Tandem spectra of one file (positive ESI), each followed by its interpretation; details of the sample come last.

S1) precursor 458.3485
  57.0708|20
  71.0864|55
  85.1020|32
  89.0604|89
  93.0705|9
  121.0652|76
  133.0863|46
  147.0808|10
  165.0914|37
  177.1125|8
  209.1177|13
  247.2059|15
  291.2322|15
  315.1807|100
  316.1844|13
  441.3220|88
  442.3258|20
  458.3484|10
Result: Precursor loses NH3 to 441.3220. Main product ions: 441.3220 C25H45O6+, 315.1807 C16H27O6+, 165.0914 C10H13O2+, 121.0652 C8H9O+, 85.1020 C6H13+, 71.0864 C5H11+. Tentatively CCCCCCC(C)(C)c1ccc(OCCOCCOCCOCCOCCO)cc1 or a related isomer (C25H44O6, [M+NH4]+). Class: Benzene and substituted derivatives. (p = 0.52). Observed at 3.5 min.
Candidates for C25H44O6 [M+NH4]+, with the chance of each: CCCCCCC(C)(C)c1ccc(OCCOCCOCCOCCOCCO)cc1 (0.40); CCCCCCCCCc1ccc(OCCOCCOCCOCCOCCO)cc1 (0.12); CCC(C)CCC(CC)c1ccc(OCCOCCOCCOCCOCCO)cc1 (0.03); none of these (0.45)

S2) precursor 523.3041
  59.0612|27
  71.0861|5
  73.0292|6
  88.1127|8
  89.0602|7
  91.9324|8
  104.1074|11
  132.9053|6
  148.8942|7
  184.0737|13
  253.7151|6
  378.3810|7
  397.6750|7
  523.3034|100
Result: Fragments with one fitting formula: 104.1074 C5H14NO+, 89.0602 C4H9O2+, 88.1127 C5H14N+, 73.0292 C3H5O2+, 59.0612 C2H7N2+. No confident formula. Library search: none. Observed at 3.5 min.

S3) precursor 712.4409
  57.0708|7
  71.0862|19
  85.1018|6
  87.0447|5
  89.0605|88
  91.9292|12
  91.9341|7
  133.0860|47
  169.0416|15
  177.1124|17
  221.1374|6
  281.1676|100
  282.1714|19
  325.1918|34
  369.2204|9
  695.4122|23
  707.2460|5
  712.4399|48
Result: Precursor loses NH3 to 695.4122. Fragments with one fitting formula: 89.0605 C4H9O2+, 87.0447 C4H7O2+, 85.1018 C6H13+, 71.0862 C5H11+, 57.0708 C4H9+. Ranked ion formulas (unconfirmed): C34H67NO12P+, score 0.30; C36H62N3O11+, score 0.13. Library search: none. Observed at 3.5 min.

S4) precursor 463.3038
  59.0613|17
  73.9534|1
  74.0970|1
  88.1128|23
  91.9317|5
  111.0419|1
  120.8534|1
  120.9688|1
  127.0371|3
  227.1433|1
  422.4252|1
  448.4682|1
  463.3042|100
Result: Ion formula C25H44NaO6+; adduct and structure open. This ion alone may not settle the call. Observed at 3.5 min.

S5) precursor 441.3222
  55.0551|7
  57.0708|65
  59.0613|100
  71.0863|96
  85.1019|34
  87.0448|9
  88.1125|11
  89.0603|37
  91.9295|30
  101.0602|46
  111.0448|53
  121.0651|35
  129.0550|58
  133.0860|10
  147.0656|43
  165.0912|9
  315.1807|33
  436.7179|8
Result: Assigned ions: 147.0656 C6H11O4+, 129.0550 C6H9O3+, 111.0448 C6H7O2+, 101.0602 C5H9O2+, 71.0863 C5H11+, 57.0708 C4H9+. Ion formula C25H45O6+; adduct and structure open. (p = 0.99). Observed at 3.5 min.

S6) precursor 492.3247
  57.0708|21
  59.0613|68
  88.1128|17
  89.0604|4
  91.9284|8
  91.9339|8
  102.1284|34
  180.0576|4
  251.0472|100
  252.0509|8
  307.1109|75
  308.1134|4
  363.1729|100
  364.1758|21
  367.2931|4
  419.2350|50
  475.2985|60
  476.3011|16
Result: Precursor loses NH3 to 475.2985. Tentative composition C28H47NO4P+. Class: Organic phosphoric acids and derivatives. (p = 0.86). Observed at 3.5 min.

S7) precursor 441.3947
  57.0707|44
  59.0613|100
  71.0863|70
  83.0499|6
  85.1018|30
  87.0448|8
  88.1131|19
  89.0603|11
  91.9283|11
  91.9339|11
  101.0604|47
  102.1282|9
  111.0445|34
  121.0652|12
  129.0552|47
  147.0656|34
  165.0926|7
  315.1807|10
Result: Main product ions: 147.0656 C6H11O4+, 129.0552 C6H9O3+, 111.0445 C6H7O2+, 101.0604 C5H9O2+, 71.0863 C5H11+, 57.0707 C4H9+. Likely formula C27H52O4 ([M+H]+, ion C27H53O4+). Class: Fatty Acyls. (p = 0.88). Observed at 3.6 min.
Candidates for C27H52O4 [M+H]+, with the chance of each: CCCCCCCCCCCCCOC(=O)CCCCC(=O)OCCCCCCCC (in silico) (0.14); none of these (0.86)

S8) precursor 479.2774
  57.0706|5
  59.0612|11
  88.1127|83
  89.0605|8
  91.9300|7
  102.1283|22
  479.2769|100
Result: Tentative composition C25H44KO6+. This ion alone may not settle the call. Much of the strong signal is not assigned to this ion. Observed at 3.6 min.

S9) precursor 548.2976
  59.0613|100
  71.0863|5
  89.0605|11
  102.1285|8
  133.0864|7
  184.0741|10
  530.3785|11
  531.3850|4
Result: Fragments with one fitting formula: 102.1285 C6H16N+, 89.0605 C4H9O2+, 71.0863 C5H11+, 59.0613 C2H7N2+. No confident formula. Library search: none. Observed at 3.5 min.

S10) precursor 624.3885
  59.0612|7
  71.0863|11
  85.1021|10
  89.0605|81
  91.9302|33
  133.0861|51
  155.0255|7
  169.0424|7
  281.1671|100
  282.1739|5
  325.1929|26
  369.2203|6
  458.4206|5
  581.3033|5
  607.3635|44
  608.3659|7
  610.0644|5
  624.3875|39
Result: Precursor loses NH3 to 607.3635. Fragments with one fitting formula: 89.0605 C4H9O2+, 85.1021 C6H13+, 71.0863 C5H11+, 59.0612 C2H7N2+. Ranked ion formulas (unconfirmed): C30H59NO10P+, score 0.40. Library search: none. Observed at 3.5 min.

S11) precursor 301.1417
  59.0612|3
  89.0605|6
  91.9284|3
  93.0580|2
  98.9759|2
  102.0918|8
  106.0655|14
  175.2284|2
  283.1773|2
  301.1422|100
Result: Ion formula C18H21O4+; adduct and structure open. May be an in-source fragment. Observed at 3.6 min.

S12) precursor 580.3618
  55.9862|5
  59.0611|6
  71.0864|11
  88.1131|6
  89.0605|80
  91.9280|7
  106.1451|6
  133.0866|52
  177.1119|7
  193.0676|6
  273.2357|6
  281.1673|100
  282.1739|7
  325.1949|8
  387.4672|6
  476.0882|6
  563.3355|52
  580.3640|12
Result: Precursor loses NH3 to 563.3355. Fragment formulas: 563.3355 C29H52ClO8+, 281.1673 C17H26ClO+, 273.2357 C17H34Cl+, 71.0864 C5H11+. Tentative composition C29H55ClNO8+. (p = 0.64). Observed at 3.5 min.
Candidates for C29H51ClO8 [M+NH4]+, with the chance of each: CCCCCCCCCc1ccc(OCCOCCOCCOCCOCCOCCOCCO)c(Cl)c1 (in silico) (0.18); none of these (0.82)

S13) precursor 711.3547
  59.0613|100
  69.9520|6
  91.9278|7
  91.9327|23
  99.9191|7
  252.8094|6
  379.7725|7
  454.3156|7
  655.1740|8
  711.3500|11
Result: Tentative composition C35H57N2O9P2+. This ion alone may not settle the call. (p = 0.57). Observed at 3.6 min.

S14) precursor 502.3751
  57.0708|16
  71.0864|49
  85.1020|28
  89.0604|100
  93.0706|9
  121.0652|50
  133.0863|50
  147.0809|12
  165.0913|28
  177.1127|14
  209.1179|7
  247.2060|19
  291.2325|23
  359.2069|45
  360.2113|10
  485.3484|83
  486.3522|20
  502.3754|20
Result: Precursor loses NH3 to 485.3484. Fragments: 485.3484 C27H49O7+, 121.0652 C8H9O+, 71.0864 C5H11+. Tentatively CCCCCCCCCc1ccc(OCCOCCOCCOCCOCCOCCO)cc1 or a related isomer (C27H48O7, [M+NH4]+). Class: Benzene and substituted derivatives. (p = 0.51). Observed at 3.5 min.
Candidates for C27H48O7 [M+NH4]+, with the chance of each: CCCCCCC(C)(C)c1ccc(OCCOCCOCCOCCOCCOCCO)cc1 (0.21); CCCCCCCCCc1ccc(OCCOCCOCCOCCOCCOCCO)cc1 (0.14); none of these (0.65)

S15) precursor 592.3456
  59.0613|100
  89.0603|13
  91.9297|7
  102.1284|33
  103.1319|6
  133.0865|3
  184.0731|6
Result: Fragments with one fitting formula: 102.1284 C6H16N+, 89.0603 C4H9O2+, 59.0613 C2H7N2+. No confident formula. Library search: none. Observed at 3.4 min.

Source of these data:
Organism or sample type: Homo sapiens
Mass spectrometer: Q-Exactive
Preparation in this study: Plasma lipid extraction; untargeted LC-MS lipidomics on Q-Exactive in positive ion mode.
Material: plasma
Clinical group: early-stage lung cancer
Method: positive mode LC-MS, Q-Exactive
Data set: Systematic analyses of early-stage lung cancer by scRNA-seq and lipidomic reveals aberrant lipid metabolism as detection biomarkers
